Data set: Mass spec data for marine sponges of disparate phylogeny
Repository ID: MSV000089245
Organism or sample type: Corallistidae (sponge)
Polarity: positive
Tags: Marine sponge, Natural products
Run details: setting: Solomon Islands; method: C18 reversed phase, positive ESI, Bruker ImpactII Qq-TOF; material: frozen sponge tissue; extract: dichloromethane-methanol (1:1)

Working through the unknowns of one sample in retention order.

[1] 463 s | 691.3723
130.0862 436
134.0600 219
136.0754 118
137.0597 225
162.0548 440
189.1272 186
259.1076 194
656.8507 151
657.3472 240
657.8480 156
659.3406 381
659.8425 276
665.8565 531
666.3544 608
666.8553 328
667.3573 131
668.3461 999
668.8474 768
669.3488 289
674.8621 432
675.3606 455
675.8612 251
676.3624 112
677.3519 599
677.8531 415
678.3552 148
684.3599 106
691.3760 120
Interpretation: No formula scored well. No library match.

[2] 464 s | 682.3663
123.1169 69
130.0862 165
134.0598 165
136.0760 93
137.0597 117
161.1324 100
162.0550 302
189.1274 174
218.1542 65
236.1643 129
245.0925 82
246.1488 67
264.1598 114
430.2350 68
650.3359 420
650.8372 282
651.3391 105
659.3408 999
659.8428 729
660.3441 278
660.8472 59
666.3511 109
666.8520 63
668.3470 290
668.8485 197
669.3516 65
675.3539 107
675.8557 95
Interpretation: Low-mass fragments fit 161.1324 C12H17+, 123.1169 C9H15+. No formula scored well. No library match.

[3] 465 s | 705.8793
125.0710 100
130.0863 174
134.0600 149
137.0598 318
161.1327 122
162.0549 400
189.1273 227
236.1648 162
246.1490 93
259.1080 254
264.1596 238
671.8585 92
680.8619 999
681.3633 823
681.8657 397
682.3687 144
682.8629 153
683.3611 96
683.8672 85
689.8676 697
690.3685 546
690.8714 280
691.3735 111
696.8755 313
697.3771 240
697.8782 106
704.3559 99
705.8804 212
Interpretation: Low-mass fragments fit 161.1327 C12H17+. No formula scored well. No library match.

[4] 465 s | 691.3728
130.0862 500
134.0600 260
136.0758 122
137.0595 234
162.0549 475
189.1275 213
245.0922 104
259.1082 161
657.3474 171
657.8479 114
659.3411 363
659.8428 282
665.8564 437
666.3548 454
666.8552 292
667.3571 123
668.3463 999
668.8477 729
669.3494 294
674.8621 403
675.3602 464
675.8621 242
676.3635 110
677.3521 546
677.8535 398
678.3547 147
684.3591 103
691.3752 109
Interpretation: No formula scored well. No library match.

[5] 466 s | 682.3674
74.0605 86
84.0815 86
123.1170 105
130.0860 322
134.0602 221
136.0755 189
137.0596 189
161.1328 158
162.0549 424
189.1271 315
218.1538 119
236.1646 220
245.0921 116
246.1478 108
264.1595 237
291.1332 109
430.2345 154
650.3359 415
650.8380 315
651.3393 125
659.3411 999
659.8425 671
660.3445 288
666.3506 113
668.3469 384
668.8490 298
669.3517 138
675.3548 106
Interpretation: Low-mass fragments fit 161.1328 C12H17+, 123.1170 C9H15+, 84.0815 C5H10N+, 74.0605 C3H8NO+. No formula scored well. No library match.

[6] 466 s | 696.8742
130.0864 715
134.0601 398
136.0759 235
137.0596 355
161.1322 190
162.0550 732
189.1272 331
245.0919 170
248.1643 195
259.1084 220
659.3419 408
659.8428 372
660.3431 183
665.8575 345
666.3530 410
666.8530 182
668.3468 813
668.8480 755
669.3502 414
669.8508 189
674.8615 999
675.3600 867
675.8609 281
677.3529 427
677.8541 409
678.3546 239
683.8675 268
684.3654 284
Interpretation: Low-mass fragments fit 161.1322 C12H17+. No formula scored well. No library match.

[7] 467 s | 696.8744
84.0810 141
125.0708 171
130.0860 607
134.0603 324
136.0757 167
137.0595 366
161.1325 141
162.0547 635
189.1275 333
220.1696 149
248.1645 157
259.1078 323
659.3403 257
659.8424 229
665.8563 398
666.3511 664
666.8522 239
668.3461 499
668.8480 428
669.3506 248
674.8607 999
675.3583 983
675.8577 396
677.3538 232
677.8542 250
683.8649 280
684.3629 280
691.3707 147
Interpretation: Low-mass fragments fit 161.1325 C12H17+, 84.0810 C5H10N+. No formula scored well. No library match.

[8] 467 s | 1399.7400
715.4027 37
1367.7134 25 C65H99N12O20+ (CH4O lost)
1380.7419 40
1381.7365 48 C66H101N12O20+ (H2O lost)
1382.7400 28 C66H102N12O20+•
1399.7384 999 C66H103N12O21+ precursor
Interpretation: Tentatively papuamide C, CC=C(NC(=O)C(NC(=O)CNC(=O)C(C)(O)C(O)C=CC(C)=CC(C)CC)C(C)O)C(=O)NC(C(=O)NC1C(=O)NC(COC)C(=O)NCC(=O)NC(C)C(=O)N(C)C(C(C)O)C(=O)NC(C(OC)c2ccc(O)cc2)C(=O)N2CCCCC2C(=O)OC1C(C)C)C(C)C(C)C(N)=O or a related isomer (C66H102N12O21, [M+H]+). A better scan would help confirm this.
Chance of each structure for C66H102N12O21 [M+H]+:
- papuamide C, CC=C(NC(=O)C(NC(=O)CNC(=O)C(C)(O)C(O)C=CC(C)=CC(C)CC)C(C)O)C(=O)NC(C(=O)NC1C(=O)NC(COC)C(=O)NCC(=O)NC(C)C(=O)N(C)C(C(C)O)C(=O)NC(C(OC)c2ccc(O)cc2)C(=O)N2CCCCC2C(=O)OC1C(C)C)C(C)C(C)C(N)=O, p=56%
- CC=C(NC(=O)C(NC(=O)CNC(=O)C(C)(O)C(O)C=CC(C)=CC(C)CC)C(C)O)C(=O)NC(C(=O)NC1C(=O)NC(COC)C(=O)NCC(=O)NC(C)C(=O)N(C)C(C(C)O)C(=O)NC(Cc2ccc(O)c(OC)c2)C(=O)N2CCCCC2C(=O)OC1C(C)C)C(C)C(C)C(N)=O, p=8%
- none of these, p=36%
